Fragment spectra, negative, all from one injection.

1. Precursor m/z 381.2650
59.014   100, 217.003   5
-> Formula candidates: C22H37O5- (score 0.79, explains 73%). If right, neutral C22H38O5, [M-H]-. Fragments with one fitting formula: 59.014 C2H3O2-. Energy setting: 27.5.

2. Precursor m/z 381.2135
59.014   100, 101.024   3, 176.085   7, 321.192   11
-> Ion formula probably C17H33O9-. Energy setting: 27.5.
Annotated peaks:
321.192: C15H29O7- loss of C2H4O2
59.014: C2H3O2-

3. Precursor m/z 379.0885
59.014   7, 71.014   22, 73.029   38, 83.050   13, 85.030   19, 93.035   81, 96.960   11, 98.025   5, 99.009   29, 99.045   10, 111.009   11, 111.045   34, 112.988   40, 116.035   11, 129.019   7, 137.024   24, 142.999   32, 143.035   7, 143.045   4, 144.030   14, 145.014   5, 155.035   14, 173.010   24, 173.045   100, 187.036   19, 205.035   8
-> Ion formula probably C14H19O12-. Energy setting: 27.5.
Annotated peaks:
205.035: C7H9O7-
173.045: C7H9O5-
173.010: C6H5O6-
155.035: C7H7O4-
145.014: C5H5O5-
143.035: C6H7O4-
142.999: C5H3O5-
137.024: C7H5O3-
129.019: C5H5O4-
112.988: C4HO4-
111.045: C6H7O2-
111.009: C5H3O3-
99.045: C5H7O2-
99.009: C4H3O3-
93.035: C6H5O-
85.030: C4H5O2-
83.050: C5H7O-
73.029: C3H5O2-
71.014: C3H3O2-
59.014: C2H3O2-

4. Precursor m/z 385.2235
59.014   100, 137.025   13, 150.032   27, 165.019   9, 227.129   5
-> Formula candidates: C20H33O7- (score 0.85, explains 89%). If right, neutral C20H34O7, [M-H]-. Assuming C20H33O7-: peaks explained: 227.129 C12H19O4-, 165.019 C8H5O4-, 137.025 C7H5O3-, 59.014 C2H3O2-. Energy setting: 27.5.

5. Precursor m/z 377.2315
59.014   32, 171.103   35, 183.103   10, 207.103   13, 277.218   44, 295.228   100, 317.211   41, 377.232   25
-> Precursor loses C2H4O2 to 317.211. Fragments with one fitting formula: 171.103 C9H15O3-, 59.014 C2H3O2-. Energy setting: 27.5.

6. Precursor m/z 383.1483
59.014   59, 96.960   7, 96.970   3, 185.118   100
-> Formula candidates: C15H28O9P- (score 0.49, explains 79%). Fragments with one fitting formula: 59.014 C2H3O2-. Energy setting: 27.5.

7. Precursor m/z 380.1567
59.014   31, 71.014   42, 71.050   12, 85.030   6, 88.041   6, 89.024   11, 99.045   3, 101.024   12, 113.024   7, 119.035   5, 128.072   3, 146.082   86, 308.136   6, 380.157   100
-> [M-H]- of C15H27NO10; probably CC(C)(COC1OC(CO)C(O)C(O)C1O)C(O)C(=O)NCCC(=O)O or a near isomer. Likely class: Fatty Acyls. Energy setting: 27.5.
Ranked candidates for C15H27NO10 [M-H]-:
CC(C)(COC1OC(CO)C(O)C(O)C1O)C(O)C(=O)NCCC(=O)O 0.71
other 0.29
Annotated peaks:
380.157: precursor
308.136: C12H22NO8- loss of C3H4O2
146.082: C6H12NO3-
119.035: C4H7O4-
113.024: C5H5O3-
101.024: C4H5O3-
89.024: C3H5O3-
88.041: C3H6NO2-
85.030: C4H5O2-
71.050: C4H7O-
71.014: C3H3O2-
59.014: C2H3O2-

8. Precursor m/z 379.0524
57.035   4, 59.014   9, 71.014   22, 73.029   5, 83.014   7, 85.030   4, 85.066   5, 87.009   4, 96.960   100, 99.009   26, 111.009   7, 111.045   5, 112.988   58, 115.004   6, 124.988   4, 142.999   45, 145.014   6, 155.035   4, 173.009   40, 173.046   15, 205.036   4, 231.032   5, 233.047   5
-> Formula candidates: C14H19O8S2- (score 0.38, explains 97%). Fragments with one fitting formula: 145.014 C5H5O5-, 142.999 C5H3O5-, 115.004 C4H3O4-, 111.009 C5H3O3-, 99.009 C4H3O3-, 83.014 C4H3O2-, 73.029 C3H5O2-, 71.014 C3H3O2-, 59.014 C2H3O2-. Energy setting: 27.5.

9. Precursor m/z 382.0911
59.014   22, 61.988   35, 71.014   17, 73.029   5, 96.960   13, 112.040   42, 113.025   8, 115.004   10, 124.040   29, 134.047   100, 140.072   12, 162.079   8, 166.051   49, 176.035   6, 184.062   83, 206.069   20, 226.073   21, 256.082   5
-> Fragments with one fitting formula: 162.079 C7H8N5-, 140.072 C7H10NO2-, 134.047 C5H4N5-, 124.040 C6H6NO2-, 115.004 C4H3O4-, 113.025 C5H5O3-, 112.040 C5H6NO2-, 71.014 C3H3O2-, 59.014 C2H3O2-. Energy setting: 27.5.

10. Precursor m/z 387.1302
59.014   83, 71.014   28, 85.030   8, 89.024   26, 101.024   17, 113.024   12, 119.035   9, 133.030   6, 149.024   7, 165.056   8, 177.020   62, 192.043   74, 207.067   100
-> [M-H]- of C17H24O10; a weak lead is COc1cc(C(=O)CCOC2OC(CO)C(O)C(O)C2O)cc(OC)c1O or something close to it. Energy setting: 27.5.
Ranked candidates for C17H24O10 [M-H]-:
COc1cc(C(=O)CCOC2OC(CO)C(O)C(O)C2O)cc(OC)c1O 0.20
other 0.80
Annotated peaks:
207.067: C11H11O4-
192.043: C10H8O4-•
177.020: C9H5O4-
165.056: C9H9O3-
149.024: C8H5O3-
133.030: C8H5O2-
119.035: C4H7O4-
113.024: C5H5O3-
101.024: C4H5O3-
89.024: C3H5O3-
85.030: C4H5O2-
71.014: C3H3O2-
59.014: C2H3O2-

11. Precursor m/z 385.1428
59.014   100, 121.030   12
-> Formula candidates: C17H25N2O6S- (score 0.16, explains 90%). Fragments with one fitting formula: 59.014 C2H3O2-. Energy setting: 27.5.

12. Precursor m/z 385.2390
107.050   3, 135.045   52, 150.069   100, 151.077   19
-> Ion formula probably C24H33O4-. Energy setting: 27.5.
Annotated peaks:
151.077: C9H11O2-
150.069: C9H10O2-•
135.045: C8H7O2-

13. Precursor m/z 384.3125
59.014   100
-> Ion formula probably C22H42NO4-. Energy setting: 27.5.
Ranked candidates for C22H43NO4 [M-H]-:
[(2R,3S)-2-acetamido-1-hydroxyoctadecan-3-yl] acetate, CCCCCCCCCCCCCCCC(OC(C)=O)C(CO)NC(C)=O 0.12
other 0.88
Annotated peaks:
59.014: C2H3O2-

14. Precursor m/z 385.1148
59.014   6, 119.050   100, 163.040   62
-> [M+CH3COO]- of C15H18O8; a weak lead is O=C(O)C=Cc1ccccc1OC1OC(CO)C(O)C(O)C1O or something close to it. Likely class: Organooxygen compounds. Energy setting: 27.5.
Ranked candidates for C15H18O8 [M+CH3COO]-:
O=C(O)C=Cc1ccccc1OC1OC(CO)C(O)C(O)C1O 0.65
O=C(O)C=Cc1ccc(OC2OC(CO)C(O)C(O)C2O)cc1 0.19
other 0.16
Annotated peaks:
163.040: C9H7O3-
119.050: C8H7O-
59.014: C2H3O2-

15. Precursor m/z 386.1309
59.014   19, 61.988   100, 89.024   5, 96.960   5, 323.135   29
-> Formula candidates: C13H24NO12- (score 0.74, explains 93%); C14H28NO7S2- (score 0.12, explains 100%). Assuming C13H24NO12-: fragments: 89.024 C3H5O3-, 59.014 C2H3O2-. Energy setting: 27.5.

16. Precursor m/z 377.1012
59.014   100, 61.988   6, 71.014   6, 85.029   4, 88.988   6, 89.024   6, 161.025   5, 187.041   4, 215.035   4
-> Fragments with one fitting formula: 89.024 C3H5O3-, 71.014 C3H3O2-, 59.014 C2H3O2-. Energy setting: 27.5.

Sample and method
Species named by the depositors: Illicium henryi
Acquired on: Q Exactive
Study: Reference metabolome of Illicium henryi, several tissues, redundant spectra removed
